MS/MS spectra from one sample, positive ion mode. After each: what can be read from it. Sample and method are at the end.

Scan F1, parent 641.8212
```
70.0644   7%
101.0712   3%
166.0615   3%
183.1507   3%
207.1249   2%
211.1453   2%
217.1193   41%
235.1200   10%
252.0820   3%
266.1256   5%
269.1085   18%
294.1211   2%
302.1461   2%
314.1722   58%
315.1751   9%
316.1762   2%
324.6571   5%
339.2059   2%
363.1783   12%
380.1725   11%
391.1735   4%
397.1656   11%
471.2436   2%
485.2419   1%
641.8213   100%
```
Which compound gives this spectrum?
Small ions: 101.0712 C4H9N2O+, 70.0644 C4H8N+. Retention time: 203 s.

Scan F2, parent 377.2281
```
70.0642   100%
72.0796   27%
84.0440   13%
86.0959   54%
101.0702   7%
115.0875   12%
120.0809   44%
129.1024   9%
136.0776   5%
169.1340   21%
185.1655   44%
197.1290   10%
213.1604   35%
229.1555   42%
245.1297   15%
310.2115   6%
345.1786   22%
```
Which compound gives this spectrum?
Small ions: 169.1340 C9H17N2O+, 120.0809 C8H10N+, 115.0875 C5H11N2O+, 86.0959 C5H12N+, 84.0440 C4H6NO+. Possible markers: 120.0809 (phenylalanine immonium), 86.0959 (leucine or isoleucine immonium). Retention time: 270 s.

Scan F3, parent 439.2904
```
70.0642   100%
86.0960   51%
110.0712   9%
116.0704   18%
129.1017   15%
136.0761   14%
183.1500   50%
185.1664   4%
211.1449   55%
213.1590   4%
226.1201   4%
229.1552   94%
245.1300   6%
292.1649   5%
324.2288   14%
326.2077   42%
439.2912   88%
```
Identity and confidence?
Ion C22H39N4O5+, likely [M+H]+ of C22H38N4O5; structure open. Class: Polypeptides. Retention time: 270 s.
Ranked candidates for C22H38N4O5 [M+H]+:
- CC(C)CC(N)C(=O)N1CCCC1C(=O)N1CCCC1C(=O)NC(CC(C)C)C(=O)O, p=0.04
- CCC(C)C(NC(=O)C1CCCN1C(=O)C1CCCN1C(=O)C(N)CC(C)C)C(=O)O (in silico), p=0.04
- CCC(C)C(N)C(=O)N1CCCC1C(=O)N1CCCC1C(=O)NC(C(=O)O)C(C)CC (in silico), p=0.03
- CCC(C)C(N)C(=O)N1CCCC1C(=O)N1CCCC1C(=O)NC(CC(C)C)C(=O)O (in silico), p=0.03
- something else, p=0.86
Assigned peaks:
- m/z 86.0960 C5H12N+
- m/z 110.0712 C5H8N3+
- m/z 116.0704 C5H10NO2+
- m/z 129.1017 C6H13N2O+
- m/z 136.0761 C8H10NO+
- m/z 183.1500 C10H19N2O+
- m/z 211.1449 C11H19N2O2+
- m/z 213.1590 C11H21N2O2+
- m/z 229.1552 C11H21N2O3+
- m/z 292.1649 C15H22N3O3+
- m/z 324.2288 C17H30N3O3+
- m/z 326.2077 C16H28N3O4+
- m/z 439.2912 C22H39N4O5+ precursor

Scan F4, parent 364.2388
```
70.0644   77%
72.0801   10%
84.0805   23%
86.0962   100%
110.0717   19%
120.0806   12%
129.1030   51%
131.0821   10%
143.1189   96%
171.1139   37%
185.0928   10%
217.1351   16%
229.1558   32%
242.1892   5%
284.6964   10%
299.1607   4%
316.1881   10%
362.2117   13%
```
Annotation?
Small ions: 143.1189 C7H15N2O+, 129.1030 C6H13N2O+, 120.0806 C8H10N+, 86.0962 C5H12N+, 84.0805 C5H10N+, 72.0801 C4H10N+. Possible markers: 86.0962 (leucine or isoleucine immonium), 84.0805 (lysine or pipecolate immonium). Retention time: 283 s.

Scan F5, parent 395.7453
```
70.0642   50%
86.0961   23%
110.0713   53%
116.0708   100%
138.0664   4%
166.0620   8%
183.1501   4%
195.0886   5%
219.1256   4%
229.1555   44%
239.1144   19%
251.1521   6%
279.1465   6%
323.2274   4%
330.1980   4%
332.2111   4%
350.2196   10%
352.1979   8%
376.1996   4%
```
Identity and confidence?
Small ions: 116.0708 C5H10NO2+, 110.0713 C5H8N3+, 86.0961 C5H12N+. Possible markers: 110.0713 (histidine immonium), 86.0961 (leucine or isoleucine immonium). Retention time: 343 s.

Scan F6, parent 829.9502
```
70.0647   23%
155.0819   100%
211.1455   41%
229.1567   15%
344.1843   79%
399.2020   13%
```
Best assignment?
Small ions: 155.0819 C7H11N2O2+, 70.0647 C4H8N+. Possible markers: 70.0647 (proline immonium). Retention time: 506 s.

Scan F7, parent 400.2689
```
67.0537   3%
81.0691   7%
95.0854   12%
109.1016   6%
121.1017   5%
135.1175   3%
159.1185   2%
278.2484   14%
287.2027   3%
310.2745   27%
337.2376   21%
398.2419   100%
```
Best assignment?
Small ions: 109.1016 C8H13+, 95.0854 C7H11+, 81.0691 C6H9+. Retention time: 567 s.

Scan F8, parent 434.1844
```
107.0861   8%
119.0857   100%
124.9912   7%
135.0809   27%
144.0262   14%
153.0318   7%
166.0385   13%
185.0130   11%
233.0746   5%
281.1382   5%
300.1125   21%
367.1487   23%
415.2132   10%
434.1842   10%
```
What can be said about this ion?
Small ions: 135.0809 C9H11O+, 119.0857 C9H11+, 107.0861 C8H11+. Retention time: 612 s.

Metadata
Source: Burkholderia dolosa
Acquired on: impact II
Preparation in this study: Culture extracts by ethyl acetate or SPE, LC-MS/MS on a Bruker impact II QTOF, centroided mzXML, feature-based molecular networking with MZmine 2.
Medium: LB
Strain: AU0158
Extract: solid-phase extraction
Time: 24 h
Project: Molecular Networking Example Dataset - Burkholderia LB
